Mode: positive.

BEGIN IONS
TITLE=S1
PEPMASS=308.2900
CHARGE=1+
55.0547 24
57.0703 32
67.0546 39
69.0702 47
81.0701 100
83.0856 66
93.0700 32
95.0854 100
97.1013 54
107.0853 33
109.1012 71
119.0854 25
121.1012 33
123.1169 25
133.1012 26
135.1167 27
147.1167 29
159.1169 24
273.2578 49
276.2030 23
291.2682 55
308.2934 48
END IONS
By mass alone: 107.0853 C8H11+, 97.1013 C7H13+, 95.0854 C7H11+, 93.0700 C7H9+, 83.0856 C6H11+, 81.0701 C6H9+, 69.0702 C5H9+, 67.0546 C5H7+, 57.0703 C4H9+, 55.0547 C4H7+. No confident formula. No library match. RT = 7.3 min

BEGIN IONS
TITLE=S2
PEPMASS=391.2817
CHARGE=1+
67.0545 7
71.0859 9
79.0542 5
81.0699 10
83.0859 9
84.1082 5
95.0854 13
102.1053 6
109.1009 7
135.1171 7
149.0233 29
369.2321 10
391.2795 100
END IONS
By mass alone: 135.1171 C10H15+, 109.1009 C8H13+, 95.0854 C7H11+, 83.0859 C6H11+, 81.0699 C6H9+, 79.0542 C6H7+, 71.0859 C5H11+, 67.0545 C5H7+. No confident formula. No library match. RT = 7.3 min

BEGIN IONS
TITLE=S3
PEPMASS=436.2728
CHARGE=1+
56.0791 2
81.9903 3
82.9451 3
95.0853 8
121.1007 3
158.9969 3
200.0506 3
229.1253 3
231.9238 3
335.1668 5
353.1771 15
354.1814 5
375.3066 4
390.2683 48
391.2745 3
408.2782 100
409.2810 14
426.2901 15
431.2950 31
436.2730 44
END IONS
Losses from the precursor: CO to 408.2782, CH2O2 to 390.2683. By mass alone: 95.0853 C7H11+. No confident formula. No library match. RT = 7.5 min

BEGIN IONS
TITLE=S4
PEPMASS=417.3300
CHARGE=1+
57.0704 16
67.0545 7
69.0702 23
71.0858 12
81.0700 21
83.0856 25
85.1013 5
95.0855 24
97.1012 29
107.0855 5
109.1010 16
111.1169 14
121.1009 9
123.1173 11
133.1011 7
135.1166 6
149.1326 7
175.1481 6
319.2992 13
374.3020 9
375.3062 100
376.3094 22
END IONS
By mass alone: 149.1326 C11H17+, 135.1166 C10H15+, 133.1011 C10H13+, 123.1173 C9H15+, 121.1009 C9H13+, 111.1169 C8H15+, 109.1010 C8H13+, 107.0855 C8H11+, 97.1012 C7H13+, 95.0855 C7H11+, 85.1013 C6H13+, 83.0856 C6H11+, 81.0700 C6H9+, 71.0858 C5H11+, 69.0702 C5H9+, 67.0545 C5H7+, 57.0704 C4H9+. No confident formula. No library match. RT = 7.5 min

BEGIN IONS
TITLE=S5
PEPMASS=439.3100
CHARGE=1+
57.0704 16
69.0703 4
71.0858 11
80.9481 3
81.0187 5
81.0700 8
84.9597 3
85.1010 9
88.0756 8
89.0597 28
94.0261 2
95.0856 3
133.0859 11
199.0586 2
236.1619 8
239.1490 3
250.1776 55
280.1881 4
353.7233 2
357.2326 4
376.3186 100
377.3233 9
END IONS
By mass alone: 133.0859 C6H13O3+, 89.0597 C4H9O2+, 88.0756 C4H10NO+, 85.1010 C6H13+, 81.0700 C6H9+, 71.0858 C5H11+, 57.0704 C4H9+. No confident formula. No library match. RT = 7.6 min

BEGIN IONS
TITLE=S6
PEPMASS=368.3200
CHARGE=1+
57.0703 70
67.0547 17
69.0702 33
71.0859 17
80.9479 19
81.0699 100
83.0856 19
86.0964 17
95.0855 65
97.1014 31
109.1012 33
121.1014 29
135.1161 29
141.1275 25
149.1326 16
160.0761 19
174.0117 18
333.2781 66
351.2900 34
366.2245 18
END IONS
By mass alone: 149.1326 C11H17+, 141.1275 C9H17O+, 135.1161 C10H15+, 121.1014 C9H13+, 109.1012 C8H13+, 97.1014 C7H13+, 95.0855 C7H11+, 86.0964 C5H12N+, 83.0856 C6H11+, 81.0699 C6H9+, 71.0859 C5H11+, 69.0702 C5H9+, 67.0547 C5H7+, 57.0703 C4H9+. No confident formula. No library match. RT = 7.7 min

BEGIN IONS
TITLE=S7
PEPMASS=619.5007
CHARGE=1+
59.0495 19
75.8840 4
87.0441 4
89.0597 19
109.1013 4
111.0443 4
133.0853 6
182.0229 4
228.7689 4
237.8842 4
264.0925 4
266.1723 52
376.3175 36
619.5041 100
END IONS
By mass alone: 111.0443 C6H7O2+, 109.1013 C8H13+, 89.0597 C4H9O2+, 87.0441 C4H7O2+, 59.0495 C3H7O+. No confident formula. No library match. RT = 7.8 min

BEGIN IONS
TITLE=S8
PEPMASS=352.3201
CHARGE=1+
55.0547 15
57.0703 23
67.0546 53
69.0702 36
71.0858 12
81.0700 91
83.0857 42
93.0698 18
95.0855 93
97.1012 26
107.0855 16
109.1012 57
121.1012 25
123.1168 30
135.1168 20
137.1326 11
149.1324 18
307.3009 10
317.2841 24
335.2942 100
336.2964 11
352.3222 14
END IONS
C22H42NO2+; most likely C22H38O2 as [M+NH4]+. No structure assigned. Estimated probability 0.75. RT = 7.8 min.
Fragment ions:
  m/z 55.0547 C4H7+
  m/z 57.0703 C4H9+
  m/z 67.0546 C5H7+
  m/z 69.0702 C5H9+
  m/z 71.0858 C5H11+
  m/z 81.0700 C6H9+
  m/z 83.0857 C6H11+
  m/z 93.0698 C7H9+
  m/z 95.0855 C7H11+
  m/z 97.1012 C7H13+
  m/z 107.0855 C8H11+
  m/z 109.1012 C8H13+
  m/z 121.1012 C9H13+
  m/z 123.1168 C9H15+
  m/z 135.1168 C10H15+
  m/z 137.1326 C10H17+
  m/z 149.1324 C11H17+
  m/z 307.3009 C21H39O+ (CH3NO lost)
  m/z 317.2841 C22H37O+ (H2O + NH3 lost)
  m/z 335.2942 C22H39O2+ (NH3 lost)
  m/z 352.3222 C22H42NO2+ (precursor)

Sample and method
Organism: Mus musculus
Mass spectrometer: Q Exactive
Study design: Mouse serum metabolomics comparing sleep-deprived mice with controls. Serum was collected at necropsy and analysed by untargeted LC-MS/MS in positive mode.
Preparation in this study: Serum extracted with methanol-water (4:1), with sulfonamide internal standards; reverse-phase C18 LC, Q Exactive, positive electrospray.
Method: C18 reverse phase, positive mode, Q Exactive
Material: serum
Extract: methanol-water (4:1)
Treatment: sleep deprivation
Strain: C57BL/6N
Study: ONR Primary - plasma
Tags: sleep, GNPS, plasma, metabolomics
